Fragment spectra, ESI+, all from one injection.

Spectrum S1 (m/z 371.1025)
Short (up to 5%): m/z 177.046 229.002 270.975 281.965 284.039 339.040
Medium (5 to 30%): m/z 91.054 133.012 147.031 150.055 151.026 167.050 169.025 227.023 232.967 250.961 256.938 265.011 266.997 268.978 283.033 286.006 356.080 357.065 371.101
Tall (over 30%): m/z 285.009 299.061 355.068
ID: Reads as siloxane background ion. Retention time: 10.3 min.

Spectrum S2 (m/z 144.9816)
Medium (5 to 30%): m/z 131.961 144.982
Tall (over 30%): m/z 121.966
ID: Reads as inorganic or metal-containing ion. Retention time: 10.5 min.

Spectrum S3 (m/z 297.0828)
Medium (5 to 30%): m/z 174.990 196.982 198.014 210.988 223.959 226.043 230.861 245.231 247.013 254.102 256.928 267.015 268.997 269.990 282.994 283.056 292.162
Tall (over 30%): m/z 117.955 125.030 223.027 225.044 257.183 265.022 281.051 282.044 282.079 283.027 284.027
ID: Reads as siloxane background ion. A better scan would help confirm this. Retention time: 10.5 min.

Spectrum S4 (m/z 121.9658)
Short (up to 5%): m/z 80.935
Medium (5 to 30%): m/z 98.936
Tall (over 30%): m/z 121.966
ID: Reads as inorganic or metal-containing ion. A better scan would help confirm this. Retention time: 11.0 min.

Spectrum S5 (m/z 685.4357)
Short (up to 5%): m/z 215.999 233.172 237.982 257.104 283.917 341.234 354.261 373.231 395.171 [C22H29NaO3P+] 404.654 440.210 470.936 585.400 [C34H59NaO4P+] 597.384 598.369 607.480 609.402 638.059 641.302 643.947 646.052 646.383 665.464 667.870 671.414 [C41H61NaO4P+ (loss of CH2)] 675.394
Tall (over 30%): m/z 353.285 [C25H37O+] 685.436 [C42H63NaO4P+ precursor]
ID: [M+Na]+ of C42H63O4P; a weak lead is Tris(2,4-di-tert-butylphenyl)phosphate, CC(C)(C)c1ccc(OP(=O)(Oc2ccc(C(C)(C)C)cc2C(C)(C)C)Oc2ccc(C(C)(C)C)cc2C(C)(C)C)c(C(C)(C)C)c1 or something close to it. Another ion of the same compound would help confirm this. Retention time: 11.1 min.

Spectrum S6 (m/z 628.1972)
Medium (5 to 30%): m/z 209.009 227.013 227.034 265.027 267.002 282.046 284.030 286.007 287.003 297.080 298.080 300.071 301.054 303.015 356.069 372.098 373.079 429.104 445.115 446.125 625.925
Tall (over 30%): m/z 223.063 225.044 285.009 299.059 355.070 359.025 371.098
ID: Reads as siloxane background ion. Retention time: 11.3 min.

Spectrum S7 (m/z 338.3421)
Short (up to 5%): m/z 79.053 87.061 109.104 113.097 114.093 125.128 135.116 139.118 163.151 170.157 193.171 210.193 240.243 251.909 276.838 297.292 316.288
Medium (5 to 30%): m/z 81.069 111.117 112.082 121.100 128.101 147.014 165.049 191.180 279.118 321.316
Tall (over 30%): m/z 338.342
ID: Ion formula probably C22H44NO+. Retention time: 11.4 min.

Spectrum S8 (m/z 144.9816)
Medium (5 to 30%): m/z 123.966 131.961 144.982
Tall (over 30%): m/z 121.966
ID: Reads as inorganic or metal-containing ion. Retention time: 11.4 min.

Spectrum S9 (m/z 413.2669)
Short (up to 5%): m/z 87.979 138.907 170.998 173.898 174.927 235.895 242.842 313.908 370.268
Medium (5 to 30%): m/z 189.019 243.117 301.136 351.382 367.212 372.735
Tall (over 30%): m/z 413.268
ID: The ion is C24H38NaO4+. A better scan would help confirm this. Retention time: 11.5 min.

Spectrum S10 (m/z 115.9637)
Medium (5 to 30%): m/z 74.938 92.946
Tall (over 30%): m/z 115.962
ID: Reads as inorganic or metal-containing ion. A better scan would help confirm this. Retention time: 11.6 min.

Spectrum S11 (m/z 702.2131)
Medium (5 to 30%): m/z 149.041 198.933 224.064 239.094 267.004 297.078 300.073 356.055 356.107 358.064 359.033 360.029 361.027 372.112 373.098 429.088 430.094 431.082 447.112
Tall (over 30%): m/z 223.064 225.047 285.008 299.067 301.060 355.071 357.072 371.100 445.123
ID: Reads as siloxane background ion. A better scan would help confirm this. Retention time: 12.1 min.

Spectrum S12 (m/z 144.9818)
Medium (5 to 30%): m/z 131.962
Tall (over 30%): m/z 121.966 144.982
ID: Reads as inorganic or metal-containing ion. Retention time: 12.8 min.

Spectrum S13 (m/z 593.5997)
Short (up to 5%): m/z 137.090 164.993 190.906 196.980 201.115 208.095 214.050 282.285 314.283 [C22H36N+] 518.757 546.716
Medium (5 to 30%): m/z 215.982 309.327 [C20H41N2+] 311.315 327.335 [C20H43N2O+] 331.919 367.177 369.153 384.140 384.746 403.172 543.483 543.972 592.087
Tall (over 30%): m/z 310.309 [C20H40NO+]
ID: [M+H]+ of C38H76N2O2; a weak lead is CCCCCCCCCCCCCCCCCC(=O)NCCNC(=O)CCCCCCCCCCCCCCCCC or something close to it. Retention time: 13.0 min.
Possible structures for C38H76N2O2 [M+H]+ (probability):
CCCCCCCCCCCCCCCCCC(=O)NCCNC(=O)CCCCCCCCCCCCCCCCC 54%
none of these 46%

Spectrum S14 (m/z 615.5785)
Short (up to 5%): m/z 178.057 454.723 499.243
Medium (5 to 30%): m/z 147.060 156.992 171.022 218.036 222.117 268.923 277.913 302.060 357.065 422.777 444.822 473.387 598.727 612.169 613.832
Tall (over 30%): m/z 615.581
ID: Ion formula probably C38H76N2NaO2+. Another ion of the same compound would help confirm this. Retention time: 13.0 min.

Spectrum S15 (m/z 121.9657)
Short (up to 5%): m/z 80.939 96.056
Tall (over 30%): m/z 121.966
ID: Reads as inorganic or metal-containing ion. A better scan would help confirm this. Retention time: 13.1 min.

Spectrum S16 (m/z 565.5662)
Short (up to 5%): m/z 208.061 283.322
Medium (5 to 30%): m/z 281.294 [C18H37N2+] 283.282 299.305 [C18H39N2O+] 309.326 [C20H41N2+] 311.313 327.339 328.336
Tall (over 30%): m/z 282.280 [C18H36NO+] 310.311 [C20H40NO+] 565.566 [C36H73N2O2+ precursor]
ID: Likely N-[2-(hexadecanoylamino)ethyl]octadecanamide, CCCCCCCCCCCCCCCCCC(=O)NCCNC(=O)CCCCCCCCCCCCCCC or a close isomer (C36H72N2O2, [M+H]+). Retention time: 13.1 min.
Possible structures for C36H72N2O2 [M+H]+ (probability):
N-[2-(hexadecanoylamino)ethyl]octadecanamide, CCCCCCCCCCCCCCCCCC(=O)NCCNC(=O)CCCCCCCCCCCCCCC 73%
none of these 27%

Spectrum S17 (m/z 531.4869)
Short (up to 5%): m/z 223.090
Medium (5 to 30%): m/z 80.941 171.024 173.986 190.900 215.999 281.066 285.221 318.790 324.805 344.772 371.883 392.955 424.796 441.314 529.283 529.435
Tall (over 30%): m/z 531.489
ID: The ion is C32H64N2NaO2+. Another ion of the same compound would help confirm this. Retention time: 13.3 min.

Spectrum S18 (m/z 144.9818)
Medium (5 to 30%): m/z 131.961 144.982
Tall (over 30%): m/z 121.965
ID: Reads as inorganic or metal-containing ion. Retention time: 13.4 min.

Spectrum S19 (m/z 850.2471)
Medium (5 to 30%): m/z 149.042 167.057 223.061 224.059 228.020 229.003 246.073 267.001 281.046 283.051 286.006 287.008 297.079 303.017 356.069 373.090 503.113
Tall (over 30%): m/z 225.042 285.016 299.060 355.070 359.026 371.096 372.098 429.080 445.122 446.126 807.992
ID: Reads as siloxane background ion. Retention time: 13.4 min.

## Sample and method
Species: Citrus sinensis
Mass spectrometer: maXis 4G
Study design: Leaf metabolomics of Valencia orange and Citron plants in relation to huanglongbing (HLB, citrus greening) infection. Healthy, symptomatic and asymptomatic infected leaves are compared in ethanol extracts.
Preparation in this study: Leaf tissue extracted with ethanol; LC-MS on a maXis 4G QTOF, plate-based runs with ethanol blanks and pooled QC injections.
Extract: ethanol
Strain: Valencia orange
Material: leaf
Data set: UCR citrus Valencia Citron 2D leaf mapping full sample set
